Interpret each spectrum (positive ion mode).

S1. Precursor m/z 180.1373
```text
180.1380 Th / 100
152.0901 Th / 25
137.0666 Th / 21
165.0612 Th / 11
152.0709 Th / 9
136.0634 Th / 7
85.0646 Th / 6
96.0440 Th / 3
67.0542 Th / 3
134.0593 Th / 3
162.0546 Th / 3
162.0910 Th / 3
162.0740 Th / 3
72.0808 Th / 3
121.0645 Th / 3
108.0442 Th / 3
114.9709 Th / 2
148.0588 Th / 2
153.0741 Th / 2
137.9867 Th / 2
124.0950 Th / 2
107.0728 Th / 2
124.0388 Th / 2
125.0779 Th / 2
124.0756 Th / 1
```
Best ion formula, uncertain: C11H18NO+. May be an in-source fragment. Retention 7.1 min.

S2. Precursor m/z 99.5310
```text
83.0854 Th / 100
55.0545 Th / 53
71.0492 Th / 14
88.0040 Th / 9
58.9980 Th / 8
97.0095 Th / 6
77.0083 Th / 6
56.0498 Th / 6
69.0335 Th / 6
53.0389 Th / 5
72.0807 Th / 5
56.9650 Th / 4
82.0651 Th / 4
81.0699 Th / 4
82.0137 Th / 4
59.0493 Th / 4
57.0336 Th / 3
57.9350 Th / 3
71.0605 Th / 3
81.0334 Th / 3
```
Unknown. Retention 7.0 min.

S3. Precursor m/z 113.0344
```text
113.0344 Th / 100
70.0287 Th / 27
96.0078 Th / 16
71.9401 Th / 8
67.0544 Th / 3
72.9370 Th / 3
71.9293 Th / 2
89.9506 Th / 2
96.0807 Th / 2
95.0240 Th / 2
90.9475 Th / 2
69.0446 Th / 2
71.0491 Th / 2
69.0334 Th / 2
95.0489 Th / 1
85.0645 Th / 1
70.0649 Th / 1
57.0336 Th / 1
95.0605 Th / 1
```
[M+H]+ of C4H4N2O2; best candidate, uncertain: Uracil, O=c1cc[nH]c(=O)[nH]1. Confidence 0.63. Retention 7.0 min.
Annotated peaks: 69.0446: C3H5N2+ (CO2 lost) | 70.0287: C3H4NO+ (HNCO lost) | 95.0240: C4H3N2O+ (H2O lost) | 96.0078: C4H2NO2+ (NH3 lost) | 113.0344: precursor
Ranked candidates for C4H4N2O2 [M+H]+: 63% Uracil, O=c1cc[nH]c(=O)[nH]1 | 37% something else

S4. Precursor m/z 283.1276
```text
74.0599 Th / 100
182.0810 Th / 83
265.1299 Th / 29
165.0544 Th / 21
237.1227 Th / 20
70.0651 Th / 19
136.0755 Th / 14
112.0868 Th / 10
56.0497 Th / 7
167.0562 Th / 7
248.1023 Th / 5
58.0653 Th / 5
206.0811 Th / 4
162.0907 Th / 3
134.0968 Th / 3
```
Likely Thr-Tyr, CC(O)C(N)C(=O)NC(Cc1ccc(O)cc1)C(=O)O or a close isomer (C13H18N2O5, [M+H]+). Class: Carboxylic acids and derivatives. Confidence 0.74. Retention 7.0 min.
Annotated peaks: 56.0497: C3H6N+ | 58.0653: C3H8N+ | 70.0651: C4H8N+ | 74.0599: C3H8NO+ | 136.0755: C8H10NO+ (C5H9NO4 lost) | 165.0544: C9H9O3+ (C4H10N2O2 lost) | 182.0810: C9H12NO3+ (C4H7NO2 lost) | 237.1227: C12H17N2O3+ (CH2O2 lost)
Ranked candidates for C13H18N2O5 [M+H]+: 74% Thr-Tyr, CC(O)C(N)C(=O)NC(Cc1ccc(O)cc1)C(=O)O | 26% something else

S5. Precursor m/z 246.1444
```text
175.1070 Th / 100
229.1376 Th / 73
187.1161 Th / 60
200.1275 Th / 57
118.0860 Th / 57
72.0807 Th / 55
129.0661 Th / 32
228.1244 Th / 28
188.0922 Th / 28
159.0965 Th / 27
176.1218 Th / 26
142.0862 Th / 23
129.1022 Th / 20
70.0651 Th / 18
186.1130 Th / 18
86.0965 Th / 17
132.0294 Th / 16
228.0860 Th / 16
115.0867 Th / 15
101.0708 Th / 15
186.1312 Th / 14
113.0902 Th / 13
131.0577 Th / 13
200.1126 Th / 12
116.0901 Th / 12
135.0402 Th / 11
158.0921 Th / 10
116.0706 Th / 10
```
Best ion formula, uncertain: C10H20N3O4+. Confidence 0.59. Retention 7.0 min.
Annotated peaks: 70.0651: C4H8N+ (C6H12N2O4 lost) | 72.0807: C4H10N+ (C6H10N2O4 lost) | 86.0965: C5H12N+ (C5H8N2O4 lost) | 101.0708: C4H9N2O+ (C6H11NO3 lost) | 115.0867: C5H11N2O+ (C5H9NO3 lost) | 116.0706: C5H10NO2+ (C5H10N2O2 lost) | 118.0860: C5H12NO2+ (C5H8N2O2 lost) | 129.0661: C5H9N2O2+ (C5H11NO2 lost) | 129.1022: C6H13N2O+ (C4H7NO3 lost) | 132.0294: C4H6NO4+ (C6H14N2 lost) | 135.0402: C3H7N2O4+ (C7H13N lost) | 142.0862: C7H12NO2+ (C3H8N2O2 lost) | 158.0921: C6H12N3O2+ (C4H8O2 lost) | 175.1070: C7H15N2O3+ (C3H5NO lost) | 186.1130: C9H16NO3+ (CH4N2O lost) | 188.0922: C8H14NO4+ (C2H6N2 lost)
Ranked candidates for C10H19N3O4 [M+H]+: 9% Ala-Gly-Val, CC(N)C(=O)NCC(=O)NC(C(=O)O)C(C)C | 4% CCCC(NC(=O)CNC(=O)C(C)N)C(=O)O (in silico) | 87% something else

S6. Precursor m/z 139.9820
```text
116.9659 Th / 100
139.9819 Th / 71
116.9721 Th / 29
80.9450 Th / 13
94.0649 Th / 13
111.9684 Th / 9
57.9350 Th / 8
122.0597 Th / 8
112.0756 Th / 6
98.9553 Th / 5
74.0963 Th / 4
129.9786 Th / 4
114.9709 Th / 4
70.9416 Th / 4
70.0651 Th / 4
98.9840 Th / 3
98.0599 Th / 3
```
Likely inorganic or metal-containing ion. Confidence 0.80. Retention 7.0 min.

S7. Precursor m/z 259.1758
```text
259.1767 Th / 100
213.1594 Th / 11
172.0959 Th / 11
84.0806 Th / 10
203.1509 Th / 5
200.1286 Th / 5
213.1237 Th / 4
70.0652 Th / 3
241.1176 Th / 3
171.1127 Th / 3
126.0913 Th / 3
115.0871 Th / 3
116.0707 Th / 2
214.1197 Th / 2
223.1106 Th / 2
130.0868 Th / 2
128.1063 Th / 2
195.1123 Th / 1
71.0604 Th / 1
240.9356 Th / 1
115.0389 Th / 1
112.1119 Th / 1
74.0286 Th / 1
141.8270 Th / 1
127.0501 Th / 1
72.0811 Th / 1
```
Best ion formula, uncertain: C11H23N4O3+. Class: Carboxylic acids and derivatives. Confidence 0.82. Retention 7.0 min.
Annotated peaks: 70.0652: C4H8N+ (C7H15N3O3 lost) | 71.0604: C3H7N2+ (C8H16N2O3 lost) | 72.0811: C4H10N+ (C7H13N3O3 lost) | 84.0806: C5H10N+ (C6H13N3O3 lost) | 112.1119: C7H14N+ (C4H9N3O3 lost) | 115.0389: C5H7O3+ (C6H16N4 lost) | 115.0871: C5H11N2O+ (C6H12N2O2 lost) | 116.0707: C5H10NO2+ (C6H13N3O lost) | 126.0913: C7H12NO+ (C4H11N3O2 lost) | 127.0501: C5H7N2O2+ (C6H16N2O lost) | 128.1063: C7H14NO+ (C4H9N3O2 lost) | 130.0868: C6H12NO2+ (C5H11N3O lost) | 171.1127: C8H15N2O2+ (C3H8N2O lost) | 172.0959: C8H14NO3+ (C3H9N3 lost) | 195.1123: C10H15N2O2+ (CH8N2O lost) | 200.1286: C10H18NO3+ (CH5N3 lost) | 213.1237: C10H17N2O3+ (CH6N2 lost) | 259.1767: precursor

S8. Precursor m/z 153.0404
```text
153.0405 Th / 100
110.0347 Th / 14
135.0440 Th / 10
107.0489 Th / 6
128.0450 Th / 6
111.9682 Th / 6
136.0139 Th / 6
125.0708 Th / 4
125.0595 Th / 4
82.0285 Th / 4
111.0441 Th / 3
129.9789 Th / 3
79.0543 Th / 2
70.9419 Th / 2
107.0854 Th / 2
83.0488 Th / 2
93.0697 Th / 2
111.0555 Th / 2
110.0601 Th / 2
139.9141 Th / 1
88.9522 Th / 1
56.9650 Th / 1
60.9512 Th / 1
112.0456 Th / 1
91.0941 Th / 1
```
Likely formula C5H4N4O2 ([M+H]+, ion C5H5N4O2+). Retention 7.0 min.

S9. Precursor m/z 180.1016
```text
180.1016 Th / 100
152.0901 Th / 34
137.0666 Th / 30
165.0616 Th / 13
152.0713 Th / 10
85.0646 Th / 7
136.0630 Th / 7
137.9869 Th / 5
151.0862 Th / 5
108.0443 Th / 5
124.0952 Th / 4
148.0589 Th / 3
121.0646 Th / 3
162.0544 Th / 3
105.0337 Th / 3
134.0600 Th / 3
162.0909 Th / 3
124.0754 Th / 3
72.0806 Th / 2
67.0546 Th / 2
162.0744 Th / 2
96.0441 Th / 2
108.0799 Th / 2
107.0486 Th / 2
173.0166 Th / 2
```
Likely formula C10H13NO2 ([M+H]+, ion C10H14NO2+). Retention 7.1 min.

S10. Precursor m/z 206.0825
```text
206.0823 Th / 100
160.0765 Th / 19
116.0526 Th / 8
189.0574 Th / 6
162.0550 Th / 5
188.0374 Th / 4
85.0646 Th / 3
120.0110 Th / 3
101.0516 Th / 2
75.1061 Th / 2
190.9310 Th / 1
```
Precursor loses CH2O2 to 160.0765. Low-mass fragments fit 85.0646 C5H9O+. Retention 7.1 min.

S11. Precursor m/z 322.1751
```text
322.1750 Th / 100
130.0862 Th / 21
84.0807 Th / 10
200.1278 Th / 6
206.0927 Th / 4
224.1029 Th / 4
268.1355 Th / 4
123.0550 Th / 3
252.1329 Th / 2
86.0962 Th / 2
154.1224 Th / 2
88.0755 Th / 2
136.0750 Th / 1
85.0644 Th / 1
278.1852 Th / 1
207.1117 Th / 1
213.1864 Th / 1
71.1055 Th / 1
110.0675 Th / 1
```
Ranked ion formulas (unconfirmed): C16H24N3O4+ 0.83. The first would be C16H23N3O4 as [M+H]+. If C16H24N3O4+: peaks explained: 278.1852 C15H24N3O2+, 252.1329 C12H18N3O3+, 224.1029 C10H14N3O3+, 207.1117 C11H15N2O2+, 206.0927 C10H12N3O2+, 200.1278 C10H18NO3+, 154.1224 C9H16NO+, 136.0750 C8H10NO+, 130.0862 C6H12NO2+, 123.0550 C6H7N2O+, 88.0755 C4H10NO+, 86.0962 C5H12N+, 85.0644 C5H9O+, 84.0807 C5H10N+. Retention 7.1 min.

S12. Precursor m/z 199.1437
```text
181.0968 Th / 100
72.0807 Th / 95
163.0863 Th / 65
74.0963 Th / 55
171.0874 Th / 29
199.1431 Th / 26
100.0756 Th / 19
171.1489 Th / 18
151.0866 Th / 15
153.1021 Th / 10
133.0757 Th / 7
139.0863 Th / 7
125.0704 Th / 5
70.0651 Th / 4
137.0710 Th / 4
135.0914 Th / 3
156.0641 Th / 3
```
Best ion formula, uncertain: C10H19N2O2+. Class: Carboxylic acids and derivatives. Confidence 0.81. Retention 7.1 min.
Annotated peaks: 70.0651: C4H8N+ (C6H11NO2 lost) | 72.0807: C4H10N+ (C6H9NO2 lost) | 74.0963: C4H12N+ (C6H7NO2 lost) | 100.0756: C5H10NO+ (C5H9NO lost) | 125.0704: C6H9N2O+ (C4H10O lost) | 133.0757: C8H9N2+ (C2H10O2 lost) | 139.0863: C7H11N2O+ (C3H8O lost) | 151.0866: C8H11N2O+ (C2H8O lost) | 153.1021: C8H13N2O+ (C2H6O lost) | 171.1489: C9H19N2O+ (CO lost) | 199.1431: precursor
Ranked candidates for C10H20N2O3 [M+H-H2O]+: 30% Valylvaline, CC(C)C(N)C(=O)NC(C(=O)O)C(C)C | 70% something else

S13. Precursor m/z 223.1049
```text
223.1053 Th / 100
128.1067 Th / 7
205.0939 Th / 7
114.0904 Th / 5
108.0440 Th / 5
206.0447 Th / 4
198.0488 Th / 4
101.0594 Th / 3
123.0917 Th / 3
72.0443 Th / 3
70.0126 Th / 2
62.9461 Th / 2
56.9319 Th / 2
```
Best ion formula, uncertain: C9H16N2NaO3+. This scan alone may not settle the call. Confidence 0.79. Retention 7.0 min.
Annotated peaks: 72.0443: C3H6NO+ (C6H10NNaO2 lost) | 101.0594: C5H9O2+ (C4H7N2NaO lost) | 108.0440: C6H6NO+ (C3H10NNaO2 lost) | 114.0904: C6H12NO+ (C3H4NNaO2 lost) | 123.0917: C7H11N2+ (C2H5NaO3 lost) | 128.1067: C7H14NO+ (C2H2NNaO2 lost) | 205.0939: C9H14N2NaO2+ (H2O lost) | 223.1053: precursor

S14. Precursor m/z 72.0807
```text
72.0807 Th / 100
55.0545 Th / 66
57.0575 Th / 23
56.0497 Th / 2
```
The ion is C4H10N+. May be an in-source fragment. Confidence 1.00. Retention 7.0 min.
Annotated peaks: 55.0545: C4H7+ (NH3 lost) | 72.0807: precursor

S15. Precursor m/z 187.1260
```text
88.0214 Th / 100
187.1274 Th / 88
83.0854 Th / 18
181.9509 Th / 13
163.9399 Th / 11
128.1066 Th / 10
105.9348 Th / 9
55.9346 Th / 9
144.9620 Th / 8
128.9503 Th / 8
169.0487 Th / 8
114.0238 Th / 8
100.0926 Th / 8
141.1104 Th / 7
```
[M+H]+ of C9H18N2S; best candidate, uncertain: 3-cyclohexyl-1,1-dimethylthiourea, CN(C)C(=S)NC1CCCCC1. This scan alone may not settle the call. Confidence 0.53. Retention 7.1 min.
Annotated peaks: 83.0854: C6H11+ (C3H8N2S lost) | 88.0214: C3H6NS+ (C6H13N lost) | 187.1274: precursor
Ranked candidates for C9H18N2S [M+H]+: 53% 3-cyclohexyl-1,1-dimethylthiourea, CN(C)C(=S)NC1CCCCC1 | 47% something else

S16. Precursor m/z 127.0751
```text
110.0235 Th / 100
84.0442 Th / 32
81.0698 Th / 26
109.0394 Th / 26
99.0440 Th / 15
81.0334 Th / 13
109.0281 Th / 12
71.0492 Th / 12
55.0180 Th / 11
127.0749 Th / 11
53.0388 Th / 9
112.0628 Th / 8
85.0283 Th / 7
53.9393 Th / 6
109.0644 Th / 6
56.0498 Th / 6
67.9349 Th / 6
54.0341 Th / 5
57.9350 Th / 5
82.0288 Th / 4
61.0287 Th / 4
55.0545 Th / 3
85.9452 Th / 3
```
Likely formula C7H10O2 ([M+H]+, ion C7H11O2+). Retention 7.0 min.

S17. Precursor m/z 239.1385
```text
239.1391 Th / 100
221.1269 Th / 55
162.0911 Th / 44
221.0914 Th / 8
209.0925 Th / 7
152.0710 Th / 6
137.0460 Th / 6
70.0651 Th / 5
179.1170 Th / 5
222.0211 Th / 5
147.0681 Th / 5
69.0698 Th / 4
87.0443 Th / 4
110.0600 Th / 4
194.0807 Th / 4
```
The ion is C12H19N2O3+. Confidence 0.97. Retention 7.0 min.
Annotated peaks: 69.0698: C5H9+ (C7H10N2O3 lost) | 70.0651: C4H8N+ (C8H11NO3 lost) | 87.0443: C4H7O2+ (C8H12N2O lost) | 110.0600: C6H8NO+ (C6H11NO2 lost) | 137.0460: C7H7NO2+• | 152.0710: C8H10NO2+ (C4H9NO lost) | 162.0911: C10H12NO+ (C2H7NO2 lost) | 179.1170: C10H15N2O+ (C2H4O2 lost) | 194.0807: C10H12NO3+ (C2H7N lost) | 209.0925: C10H13N2O3+ (C2H6 lost) | 239.1391: precursor
Ranked candidates: 9% methyl 6-methoxy-1,2,3,4-tetrahydroquinoline-2-carboxylate, COC(=O)C1CCc2cc(OC)ccc2N1 as [M+NH4]+ | 9% CC(=O)NCCCCn1c(C=O)ccc1CO as [M+H]+ | 4% (4-methoxy-5,6,7,8-tetrahydroquinolin-8-yl) acetate, COc1ccnc2c1CCCC2OC(C)=O as [M+NH4]+ | 78% something else

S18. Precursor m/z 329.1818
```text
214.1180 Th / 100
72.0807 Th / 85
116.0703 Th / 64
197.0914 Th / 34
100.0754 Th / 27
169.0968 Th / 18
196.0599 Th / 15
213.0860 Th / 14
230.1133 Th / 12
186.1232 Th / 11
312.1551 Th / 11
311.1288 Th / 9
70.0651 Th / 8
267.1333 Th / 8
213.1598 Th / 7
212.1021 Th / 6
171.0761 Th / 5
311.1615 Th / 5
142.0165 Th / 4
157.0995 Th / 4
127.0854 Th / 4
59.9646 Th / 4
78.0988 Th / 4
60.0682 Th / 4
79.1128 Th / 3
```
Tentatively Val-Asn-Pro, CC(C)C(N)C(=O)NC(CC(N)=O)C(=O)N1CCCC1C(=O)O or a related isomer (C14H24N4O5, [M+H]+). Class: Polypeptides. Confidence 0.53. Retention 7.0 min.
Annotated peaks: 70.0651: C4H8N+ | 72.0807: C4H10N+ | 100.0754: C5H10NO+ | 116.0703: C5H10NO2+ | 169.0968: C8H13N2O2+ (C6H12N2O3 lost) | 171.0761: C7H11N2O3+ (C7H14N2O2 lost) | 186.1232: C8H16N3O2+ (C6H9NO3 lost) | 196.0599: C9H10NO4+ (C5H15N3O lost) | 197.0914: C9H13N2O3+ (C5H12N2O2 lost) | 212.1021: C9H14N3O3+ (C5H11NO2 lost) | 213.0860: C9H13N2O4+ (C5H12N2O lost) | 213.1598: C11H21N2O2+ (C3H4N2O3 lost) | 214.1180: C9H16N3O3+ (C5H9NO2 lost) | 230.1133: C9H16N3O4+ (C5H9NO lost) | 267.1333: C13H19N2O4+ (CH6N2O lost) | 312.1551: C14H22N3O5+ (NH3 lost)
Ranked candidates for C14H24N4O5 [M+H]+: 53% Val-Asn-Pro, CC(C)C(N)C(=O)NC(CC(N)=O)C(=O)N1CCCC1C(=O)O | 47% something else

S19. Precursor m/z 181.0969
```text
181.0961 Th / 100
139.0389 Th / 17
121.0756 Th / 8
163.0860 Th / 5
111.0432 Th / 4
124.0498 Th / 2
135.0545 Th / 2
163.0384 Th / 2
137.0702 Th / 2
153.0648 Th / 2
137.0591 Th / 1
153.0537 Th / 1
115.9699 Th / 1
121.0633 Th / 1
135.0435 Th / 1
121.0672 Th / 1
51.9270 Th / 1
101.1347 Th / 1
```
Best ion formula, uncertain: C9H13N2O2+. Retention 7.0 min.

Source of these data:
Source: Homo sapiens
Extract: lyophilized
Material: stool
Treatment: omnivore diet
Method: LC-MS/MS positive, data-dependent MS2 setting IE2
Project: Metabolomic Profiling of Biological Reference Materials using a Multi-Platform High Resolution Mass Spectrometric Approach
